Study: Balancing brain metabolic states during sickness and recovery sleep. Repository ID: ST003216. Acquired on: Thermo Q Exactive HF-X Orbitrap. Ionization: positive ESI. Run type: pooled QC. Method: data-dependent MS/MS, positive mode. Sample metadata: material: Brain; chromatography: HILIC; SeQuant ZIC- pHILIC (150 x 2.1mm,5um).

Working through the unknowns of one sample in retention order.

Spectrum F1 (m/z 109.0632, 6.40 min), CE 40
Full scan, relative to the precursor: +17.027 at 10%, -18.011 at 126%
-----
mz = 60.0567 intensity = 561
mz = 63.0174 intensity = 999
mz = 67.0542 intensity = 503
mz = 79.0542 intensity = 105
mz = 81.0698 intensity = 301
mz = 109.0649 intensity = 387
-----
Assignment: Tentative composition C7H9O+.

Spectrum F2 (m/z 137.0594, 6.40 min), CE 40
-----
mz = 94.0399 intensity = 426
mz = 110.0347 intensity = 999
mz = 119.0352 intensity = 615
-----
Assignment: C8H9O2+; most likely C8H8O2 as [M+H]+. No structure assigned. The spectrum may be mixed.

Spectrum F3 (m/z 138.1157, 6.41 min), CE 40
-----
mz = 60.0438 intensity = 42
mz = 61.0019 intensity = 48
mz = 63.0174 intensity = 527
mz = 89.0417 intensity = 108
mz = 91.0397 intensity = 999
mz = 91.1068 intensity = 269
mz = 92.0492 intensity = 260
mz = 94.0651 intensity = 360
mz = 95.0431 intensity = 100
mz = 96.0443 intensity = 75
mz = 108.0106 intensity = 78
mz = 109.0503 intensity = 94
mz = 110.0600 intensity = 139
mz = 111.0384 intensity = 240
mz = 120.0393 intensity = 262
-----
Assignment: Low-mass fragments fit 94.0651 C6H8N+. The spectrum may be mixed.

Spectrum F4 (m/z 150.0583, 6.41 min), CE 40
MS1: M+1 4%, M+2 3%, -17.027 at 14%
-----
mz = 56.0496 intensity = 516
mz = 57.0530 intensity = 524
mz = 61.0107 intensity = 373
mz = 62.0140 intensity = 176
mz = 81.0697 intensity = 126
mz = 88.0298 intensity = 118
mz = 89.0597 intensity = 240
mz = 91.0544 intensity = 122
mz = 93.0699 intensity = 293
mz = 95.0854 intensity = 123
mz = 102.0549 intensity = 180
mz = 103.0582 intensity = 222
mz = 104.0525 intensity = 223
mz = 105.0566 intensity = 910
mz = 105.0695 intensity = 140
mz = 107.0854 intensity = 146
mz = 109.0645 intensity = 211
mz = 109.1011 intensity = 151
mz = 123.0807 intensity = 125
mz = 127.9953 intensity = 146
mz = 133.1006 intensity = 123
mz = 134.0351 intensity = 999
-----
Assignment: Ion formula C5H12NO2S+; adduct and structure open. Some main peaks are unassigned, so the spectrum may be mixed.

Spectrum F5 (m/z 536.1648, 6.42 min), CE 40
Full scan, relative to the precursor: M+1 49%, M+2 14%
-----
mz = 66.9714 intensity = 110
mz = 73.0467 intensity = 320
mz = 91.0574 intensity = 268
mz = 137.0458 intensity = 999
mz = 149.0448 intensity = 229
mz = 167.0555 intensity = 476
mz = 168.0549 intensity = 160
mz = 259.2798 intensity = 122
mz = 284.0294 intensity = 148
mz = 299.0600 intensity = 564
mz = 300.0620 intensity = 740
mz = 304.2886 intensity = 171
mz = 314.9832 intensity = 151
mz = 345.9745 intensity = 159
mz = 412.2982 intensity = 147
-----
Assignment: Reads as siloxane background ion. A better scan would help confirm this.

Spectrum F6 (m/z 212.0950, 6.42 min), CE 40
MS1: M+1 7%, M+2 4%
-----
mz = 58.0652 intensity = 185 annotation = C3H8N+
mz = 59.0493 intensity = 147 annotation = C3H7O+
mz = 70.0649 intensity = 50 annotation = C4H8N+
mz = 72.0807 intensity = 647 annotation = C4H10N+
mz = 88.0753 intensity = 78 annotation = C4H10NO+
mz = 90.0913 intensity = 999 annotation = C4H12NO+
mz = 91.0940 intensity = 32
mz = 92.0954 intensity = 30
mz = 102.0005 intensity = 40
mz = 123.0106 intensity = 56 annotation = C3H7O3S+ loss of C4H11NO
mz = 125.0067 intensity = 876
mz = 125.0152 intensity = 111
mz = 168.0491 intensity = 37
mz = 168.0685 intensity = 28
mz = 170.0641 intensity = 360
-----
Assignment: C7H18NO4S+; most likely C7H17NO4S as [M+H]+. No structure assigned.
Ranked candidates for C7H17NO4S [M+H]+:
  34% C[N+](C)(CCO)CCCS(=O)(=O)[O-]
  4% CCN(CCO)CCCS(=O)(=O)O (in silico)
  62% none of these

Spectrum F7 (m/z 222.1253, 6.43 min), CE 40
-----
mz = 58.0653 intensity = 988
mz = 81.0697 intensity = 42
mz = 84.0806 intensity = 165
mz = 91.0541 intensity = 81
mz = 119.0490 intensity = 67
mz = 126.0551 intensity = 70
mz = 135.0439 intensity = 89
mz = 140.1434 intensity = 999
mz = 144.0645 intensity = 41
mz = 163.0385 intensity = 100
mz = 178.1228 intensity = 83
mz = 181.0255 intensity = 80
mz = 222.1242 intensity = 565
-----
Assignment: Low-mass fragments fit 140.1434 C9H18N+, 126.0551 C6H8NO2+, 91.0541 C7H7+, 84.0806 C5H10N+, 58.0653 C3H8N+. Commonly read as 84.0806 (lysine or pipecolate immonium), though other structures fit. Tentative formulas, best first: C9H21NO3P+ 0.11.

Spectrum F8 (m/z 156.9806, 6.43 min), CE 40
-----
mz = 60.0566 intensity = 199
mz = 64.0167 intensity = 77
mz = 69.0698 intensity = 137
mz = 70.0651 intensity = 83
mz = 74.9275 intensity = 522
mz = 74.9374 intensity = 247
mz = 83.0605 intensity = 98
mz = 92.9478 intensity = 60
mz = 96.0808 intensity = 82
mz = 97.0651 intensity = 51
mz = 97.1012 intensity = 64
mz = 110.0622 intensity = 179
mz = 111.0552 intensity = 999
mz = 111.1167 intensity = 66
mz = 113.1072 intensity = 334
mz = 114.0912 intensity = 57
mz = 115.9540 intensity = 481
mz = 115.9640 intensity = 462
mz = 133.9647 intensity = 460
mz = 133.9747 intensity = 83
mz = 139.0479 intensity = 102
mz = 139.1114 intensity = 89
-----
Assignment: No annotation. The spectrum may be mixed.

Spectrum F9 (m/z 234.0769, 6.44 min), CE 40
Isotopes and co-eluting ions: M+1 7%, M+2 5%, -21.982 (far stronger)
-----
mz = 83.0489 intensity = 21
mz = 85.0891 intensity = 12
mz = 89.0596 intensity = 17
mz = 101.0596 intensity = 20
mz = 111.0439 intensity = 89 annotation = C6H7O2+
mz = 112.0730 intensity = 133 annotation = C4H11NNaO+
mz = 129.0538 intensity = 12
mz = 139.1572 intensity = 12
mz = 144.9929 intensity = 670 annotation = C3H6NaO3S+ loss of C4H11NO
mz = 151.8611 intensity = 17
mz = 153.9595 intensity = 11
mz = 155.0701 intensity = 109
mz = 169.8717 intensity = 18
mz = 173.0808 intensity = 117
mz = 178.1218 intensity = 17
mz = 187.8824 intensity = 107
mz = 199.0954 intensity = 23
mz = 210.8982 intensity = 82
mz = 217.1068 intensity = 342
mz = 234.0766 intensity = 999 annotation = C7H17NNaO4S+ (precursor)
-----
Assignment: C7H17NNaO4S+; most likely C7H17NO4S as [M+Na]+. No structure assigned. Class: Organic sulfonic acids and derivatives.
Ranked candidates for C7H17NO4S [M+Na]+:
  35% C[N+](C)(CCO)CCCS(=O)(=O)[O-]
  65% none of these

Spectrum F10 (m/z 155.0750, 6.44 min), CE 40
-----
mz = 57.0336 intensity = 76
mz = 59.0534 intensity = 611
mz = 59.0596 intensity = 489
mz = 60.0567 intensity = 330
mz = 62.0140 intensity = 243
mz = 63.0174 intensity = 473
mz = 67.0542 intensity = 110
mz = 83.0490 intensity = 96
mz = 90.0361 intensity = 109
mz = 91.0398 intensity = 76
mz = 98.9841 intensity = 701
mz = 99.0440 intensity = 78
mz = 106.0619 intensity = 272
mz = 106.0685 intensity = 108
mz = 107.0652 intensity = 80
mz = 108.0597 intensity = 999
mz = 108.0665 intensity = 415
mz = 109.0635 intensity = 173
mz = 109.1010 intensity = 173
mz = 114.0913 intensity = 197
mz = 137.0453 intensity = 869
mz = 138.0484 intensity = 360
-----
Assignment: Low-mass fragments fit 109.1010 C8H13+. The spectrum may be mixed.

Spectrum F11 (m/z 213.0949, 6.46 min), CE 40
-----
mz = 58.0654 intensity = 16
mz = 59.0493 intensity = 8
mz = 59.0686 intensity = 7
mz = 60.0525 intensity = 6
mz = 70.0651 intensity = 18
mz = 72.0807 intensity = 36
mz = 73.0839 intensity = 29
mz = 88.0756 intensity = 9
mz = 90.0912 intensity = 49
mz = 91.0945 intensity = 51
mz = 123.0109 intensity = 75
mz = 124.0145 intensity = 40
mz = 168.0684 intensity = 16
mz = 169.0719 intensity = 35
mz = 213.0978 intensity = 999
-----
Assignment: Low-mass fragments fit 169.0719 C6H9N4O2+, 90.0912 C4H12NO+, 88.0756 C4H10NO+, 59.0493 C3H7O+, 58.0654 C3H8N+. The spectrum may be mixed.

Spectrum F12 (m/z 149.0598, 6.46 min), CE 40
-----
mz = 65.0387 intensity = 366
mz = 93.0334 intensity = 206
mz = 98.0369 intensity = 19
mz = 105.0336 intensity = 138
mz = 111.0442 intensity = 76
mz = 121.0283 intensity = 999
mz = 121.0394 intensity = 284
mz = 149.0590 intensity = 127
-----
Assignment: Mass differences fit C2H4 to 121.0283. Low-mass fragments fit 93.0334 C6H5O+, 65.0387 C5H5+. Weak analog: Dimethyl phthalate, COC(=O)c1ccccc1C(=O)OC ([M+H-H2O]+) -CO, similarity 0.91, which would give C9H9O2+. The spectrum may be mixed.

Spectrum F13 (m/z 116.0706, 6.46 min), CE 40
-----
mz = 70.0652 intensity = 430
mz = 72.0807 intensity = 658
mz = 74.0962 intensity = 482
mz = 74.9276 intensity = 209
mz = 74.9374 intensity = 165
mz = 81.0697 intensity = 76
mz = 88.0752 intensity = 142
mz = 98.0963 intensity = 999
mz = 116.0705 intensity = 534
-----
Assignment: C5H10NO2+; most likely C5H9NO2 as [M+H]+. No structure assigned. The spectrum may be mixed.

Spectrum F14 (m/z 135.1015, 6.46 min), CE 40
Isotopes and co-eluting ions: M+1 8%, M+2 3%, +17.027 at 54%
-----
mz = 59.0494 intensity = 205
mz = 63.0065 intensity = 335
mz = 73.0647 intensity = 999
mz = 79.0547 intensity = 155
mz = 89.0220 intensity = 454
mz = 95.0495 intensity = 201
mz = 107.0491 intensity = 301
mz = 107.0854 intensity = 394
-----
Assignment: C6H15O3+; most likely C6H14O3 as [M+H]+. No structure assigned.

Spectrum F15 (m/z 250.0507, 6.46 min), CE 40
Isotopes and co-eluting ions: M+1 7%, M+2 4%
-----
mz = 85.0283 intensity = 46 annotation = C4H5O2+
mz = 86.0318 intensity = 26
mz = 86.0776 intensity = 15
mz = 117.9152 intensity = 13
mz = 128.0477 intensity = 14 annotation = C4H11KNO+
mz = 160.9667 intensity = 315 annotation = C3H6KO3S+ loss of C4H11NO
mz = 161.0960 intensity = 24
mz = 162.0999 intensity = 33
mz = 236.0014 intensity = 14
mz = 250.0508 intensity = 999 annotation = C7H17KNO4S+ (precursor)
-----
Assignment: Tentatively C[N+](C)(CCO)CCCS(=O)(=O)[O-] (C7H17NO4S, [M+K]+). This ion alone may not settle the call.

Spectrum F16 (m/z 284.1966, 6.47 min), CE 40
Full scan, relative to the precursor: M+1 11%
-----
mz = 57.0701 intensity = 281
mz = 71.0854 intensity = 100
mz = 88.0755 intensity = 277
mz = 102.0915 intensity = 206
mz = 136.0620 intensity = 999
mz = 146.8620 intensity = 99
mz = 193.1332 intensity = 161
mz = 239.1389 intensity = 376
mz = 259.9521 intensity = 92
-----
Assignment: Mass differences fit C2H7N to 239.1389, C3H9NO2 to 193.1332. Low-mass fragments fit 102.0915 C5H12NO+, 88.0755 C4H10NO+, 71.0854 C5H11+, 57.0701 C4H9+.

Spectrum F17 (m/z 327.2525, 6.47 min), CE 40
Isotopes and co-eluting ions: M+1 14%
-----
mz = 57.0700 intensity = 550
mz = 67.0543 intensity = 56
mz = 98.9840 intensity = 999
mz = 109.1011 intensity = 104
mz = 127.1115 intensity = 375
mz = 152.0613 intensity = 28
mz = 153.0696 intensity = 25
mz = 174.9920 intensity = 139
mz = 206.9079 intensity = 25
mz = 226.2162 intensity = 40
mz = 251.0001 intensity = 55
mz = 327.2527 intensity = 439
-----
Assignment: Ion formula C19H35O4+; adduct and structure open. Possibly formed in the source.

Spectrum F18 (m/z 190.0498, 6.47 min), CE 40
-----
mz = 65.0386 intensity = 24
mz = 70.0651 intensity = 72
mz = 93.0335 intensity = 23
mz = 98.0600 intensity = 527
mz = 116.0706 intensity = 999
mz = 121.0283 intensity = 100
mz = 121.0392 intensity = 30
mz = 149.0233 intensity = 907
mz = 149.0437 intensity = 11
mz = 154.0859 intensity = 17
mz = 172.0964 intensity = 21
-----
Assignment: Tentative composition C10H8NO3+. The spectrum may be mixed.

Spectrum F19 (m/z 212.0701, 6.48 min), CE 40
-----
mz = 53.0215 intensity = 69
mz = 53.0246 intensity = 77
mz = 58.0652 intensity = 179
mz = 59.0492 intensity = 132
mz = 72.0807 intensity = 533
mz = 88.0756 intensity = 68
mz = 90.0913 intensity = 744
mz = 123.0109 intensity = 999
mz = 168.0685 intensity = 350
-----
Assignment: Low-mass fragments fit 90.0913 C4H12NO+, 88.0756 C4H10NO+, 72.0807 C4H10N+, 59.0492 C3H7O+, 58.0652 C3H8N+. The spectrum may be mixed.

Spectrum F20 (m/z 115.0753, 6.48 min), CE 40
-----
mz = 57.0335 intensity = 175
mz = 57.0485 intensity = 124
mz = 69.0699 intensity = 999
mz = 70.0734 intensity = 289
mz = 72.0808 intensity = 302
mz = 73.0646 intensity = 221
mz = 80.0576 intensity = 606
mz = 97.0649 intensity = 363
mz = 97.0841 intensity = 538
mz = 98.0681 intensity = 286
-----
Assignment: C6H11O2+; most likely C6H10O2 as [M+H]+. No structure assigned. The spectrum may be mixed.

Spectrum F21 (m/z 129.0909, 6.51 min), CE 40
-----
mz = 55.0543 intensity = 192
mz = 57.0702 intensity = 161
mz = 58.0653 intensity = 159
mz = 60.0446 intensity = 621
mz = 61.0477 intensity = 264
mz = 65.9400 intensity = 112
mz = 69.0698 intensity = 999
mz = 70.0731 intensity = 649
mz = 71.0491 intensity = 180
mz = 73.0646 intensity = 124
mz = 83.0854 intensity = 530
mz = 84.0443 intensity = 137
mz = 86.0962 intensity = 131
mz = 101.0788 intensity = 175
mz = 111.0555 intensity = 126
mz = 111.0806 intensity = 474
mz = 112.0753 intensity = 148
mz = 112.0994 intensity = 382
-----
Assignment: Mass differences fit H2O to 111.0806, CH2O2 to 83.0854, C2H4O2 to 69.0698. Low-mass fragments fit 111.0806 C7H11O+, 84.0443 C4H6NO+, 83.0854 C6H11+, 73.0646 C4H9O+, 71.0491 C4H7O+, 69.0698 C5H9+, 60.0446 C2H6NO+, 58.0653 C3H8N+, 57.0702 C4H9+, 55.0543 C4H7+. The spectrum may be mixed.

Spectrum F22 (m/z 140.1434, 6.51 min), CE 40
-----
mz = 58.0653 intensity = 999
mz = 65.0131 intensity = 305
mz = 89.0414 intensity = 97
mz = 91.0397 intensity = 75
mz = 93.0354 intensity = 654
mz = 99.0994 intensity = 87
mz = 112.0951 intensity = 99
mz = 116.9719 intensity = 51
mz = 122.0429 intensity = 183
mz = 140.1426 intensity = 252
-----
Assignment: Ion formula C9H18N+; adduct and structure open. The spectrum may be mixed.
